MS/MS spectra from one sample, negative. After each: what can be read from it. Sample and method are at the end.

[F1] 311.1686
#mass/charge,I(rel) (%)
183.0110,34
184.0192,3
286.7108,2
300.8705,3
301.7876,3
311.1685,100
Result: Likely formula C17H28O3S ([M-H]-, ion C17H27O3S-). A better scan would help confirm this. Observed at 8.7 min. CE 40.
Possible structures for C17H28O3S [M-H]- (probability): 0.12 4-undecan-3-ylbenzenesulfonic acid, CCCCCCCCC(CC)c1ccc(S(=O)(=O)O)cc1; 0.10 4-undecan-6-ylbenzenesulfonic acid, CCCCCC(CCCCC)c1ccc(S(=O)(=O)O)cc1; 0.06 C11-LAS, CCCCCCC(CCCC)c1ccc(S(=O)(=O)O)cc1; 0.06 4-undecan-2-ylbenzenesulfonic acid, CCCCCCCCCC(C)c1ccc(S(=O)(=O)O)cc1; 0.66 not listed

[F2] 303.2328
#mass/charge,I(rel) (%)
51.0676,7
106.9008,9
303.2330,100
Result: Ion formula probably C20H31O2-. A better scan would help confirm this. Observed at 8.7 min. CE 40.

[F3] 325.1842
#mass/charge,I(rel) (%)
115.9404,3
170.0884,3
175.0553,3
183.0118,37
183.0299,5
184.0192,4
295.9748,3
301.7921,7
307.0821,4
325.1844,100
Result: Tentatively 4-dodecan-3-ylbenzenesulfonic acid, CCCCCCCCCC(CC)c1ccc(S(=O)(=O)O)cc1 or a related isomer (C18H30O3S, [M-H]-). A better scan would help confirm this. Observed at 8.7 min. CE 40.
Possible structures for C18H30O3S [M-H]- (probability): 0.22 4-dodecan-3-ylbenzenesulfonic acid, CCCCCCCCCC(CC)c1ccc(S(=O)(=O)O)cc1; 0.07 Dodecylbenzenesulfonic acid, CCCCCCCCCCCCc1ccc(S(=O)(=O)O)cc1; 0.05 4-dodecan-4-ylbenzenesulfonic acid, CCCCCCCCC(CCC)c1ccc(S(=O)(=O)O)cc1; 0.05 4-dodecan-6-ylbenzenesulfonic acid, CCCCCCC(CCCCC)c1ccc(S(=O)(=O)O)cc1; 0.05 4-dodecan-5-ylbenzenesulfonic acid, CCCCCCCC(CCCC)c1ccc(S(=O)(=O)O)cc1; 0.56 not listed

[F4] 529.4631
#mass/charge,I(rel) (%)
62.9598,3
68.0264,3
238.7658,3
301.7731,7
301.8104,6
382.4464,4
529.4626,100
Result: Ion formula probably C35H61O3-. A better scan would help confirm this. Observed at 8.7 min. CE 40.

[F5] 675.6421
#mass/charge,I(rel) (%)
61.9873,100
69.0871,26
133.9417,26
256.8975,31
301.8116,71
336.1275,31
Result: Reads as inorganic or metal-containing ion. Observed at 8.7 min. CE 40.

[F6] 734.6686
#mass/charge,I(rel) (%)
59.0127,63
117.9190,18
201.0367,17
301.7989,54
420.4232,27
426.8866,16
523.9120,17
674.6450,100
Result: Ion formula probably C46H88NO5-. A better scan would help confirm this. Observed at 8.7 min. CE 40.

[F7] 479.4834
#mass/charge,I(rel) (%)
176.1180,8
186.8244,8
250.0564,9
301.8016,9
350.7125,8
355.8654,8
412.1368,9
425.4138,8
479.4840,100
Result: Ion formula probably C32H63O2-. A better scan would help confirm this. Observed at 8.7 min. CE 40.

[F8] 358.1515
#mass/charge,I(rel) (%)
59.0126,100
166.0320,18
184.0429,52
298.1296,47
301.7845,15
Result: Reads as metal adduct ion. Observed at 8.8 min. CE 40.

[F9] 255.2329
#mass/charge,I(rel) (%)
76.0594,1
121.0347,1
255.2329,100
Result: Ion formula probably C16H31O2-. A better scan would help confirm this. Observed at 8.8 min. CE 40.

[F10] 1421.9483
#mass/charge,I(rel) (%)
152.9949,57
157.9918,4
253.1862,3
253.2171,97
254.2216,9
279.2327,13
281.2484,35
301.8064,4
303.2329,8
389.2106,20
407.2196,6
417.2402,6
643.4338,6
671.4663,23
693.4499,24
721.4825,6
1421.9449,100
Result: Ion formula probably C79H139O17P2-. A better scan would help confirm this. Observed at 8.8 min. CE 40.

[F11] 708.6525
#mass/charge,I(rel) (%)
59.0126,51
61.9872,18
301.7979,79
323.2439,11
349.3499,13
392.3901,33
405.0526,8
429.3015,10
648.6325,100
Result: Ion formula C44H86NO5-; adduct and structure open. A better scan would help confirm this. Observed at 8.8 min. CE 40.

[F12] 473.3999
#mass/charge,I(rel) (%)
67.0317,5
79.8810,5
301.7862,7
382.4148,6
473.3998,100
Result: Ion formula probably C31H53O3-. A better scan would help confirm this. Observed at 8.8 min. CE 40.

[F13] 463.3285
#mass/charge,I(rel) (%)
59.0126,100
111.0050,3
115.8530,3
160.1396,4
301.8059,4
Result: Ion formula probably C24H47O8-. Observed at 8.8 min. CE 40.

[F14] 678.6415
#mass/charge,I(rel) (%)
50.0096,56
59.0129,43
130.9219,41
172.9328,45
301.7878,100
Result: Ion formula probably C43H84NO4-. A better scan would help confirm this. Some main peaks are unassigned, so the spectrum may be mixed. Observed at 8.8 min. CE 40.

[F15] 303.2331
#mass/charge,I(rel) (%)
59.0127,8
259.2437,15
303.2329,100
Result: Ion formula probably C20H31O2-. A better scan would help confirm this. Observed at 8.8 min. CE 40.

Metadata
Organism or sample type: Homo sapiens
MS platform: Thermo Q Exactive HF hybrid Orbitrap
Sample: time: 4 days; strain: A549; treatment: mock infection (DMEM only); material: A549 cells
Dataset: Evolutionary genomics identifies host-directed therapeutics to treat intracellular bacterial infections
